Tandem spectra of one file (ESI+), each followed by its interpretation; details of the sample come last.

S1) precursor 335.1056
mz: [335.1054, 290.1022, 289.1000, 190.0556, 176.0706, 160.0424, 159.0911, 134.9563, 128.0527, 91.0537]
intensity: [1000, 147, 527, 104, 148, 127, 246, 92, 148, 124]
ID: [M+H]+ of C16H18N2O4S; probably Penicillin G, CC1(C)SC2C(NC(=O)Cc3ccccc3)C(=O)N2C1C(=O)O or a near isomer. A better scan would help confirm this. (p = 0.83). Retention time: 170 s.
Chance of each structure for C16H18N2O4S [M+H]+: Penicillin G, CC1(C)SC2C(NC(=O)Cc3ccccc3)C(=O)N2C1C(=O)O 0.43 | benzylpenillic acid, CC1(C)SC2C(C(=O)O)N=C(Cc3ccccc3)N2C1C(=O)O 0.27 | benzylpenicillenic acid, CC(C)(S)C(NC=C1N=C(Cc2ccccc2)OC1=O)C(=O)O 0.09 | CC1(C)SC(C2N=C(Cc3ccccc3)OC2=O)NC1C(=O)O 0.03 | other 0.18
Peaks: 91.0537: C7H7+ | 128.0527: C6H10NS+ | 159.0911: C10H11N2+ | 160.0424: C6H10NO2S+ | 176.0706: C10H10NO2+ | 289.1000: C15H17N2O2S+ | 335.1054: C16H19N2O4S+ precursor

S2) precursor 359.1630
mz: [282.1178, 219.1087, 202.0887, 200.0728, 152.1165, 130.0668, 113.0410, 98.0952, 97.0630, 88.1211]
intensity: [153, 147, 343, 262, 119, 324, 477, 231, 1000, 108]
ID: Ion formula C16H27N2O5S+; adduct and structure open. Class: Carboxylic acids and derivatives. (p = 1.00). Retention time: 180 s.
Peaks: 98.0952: C6H12N+ | 113.0410: C6H9S+ | 200.0728: C9H14NO2S+ | 202.0887: C9H16NO2S+ | 282.1178: C14H20NO3S+

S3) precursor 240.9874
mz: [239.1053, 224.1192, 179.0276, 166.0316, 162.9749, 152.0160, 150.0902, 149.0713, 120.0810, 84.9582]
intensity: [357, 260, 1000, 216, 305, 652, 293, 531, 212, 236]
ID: No formula scored well. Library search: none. Retention time: 182 s.

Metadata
MS platform: maXis
Sample metadata: run type: standard; dose: 5uM; method: maXis, positive mode; material: 137 standards mixture
Study: 137 Standards maXis No Background Positive
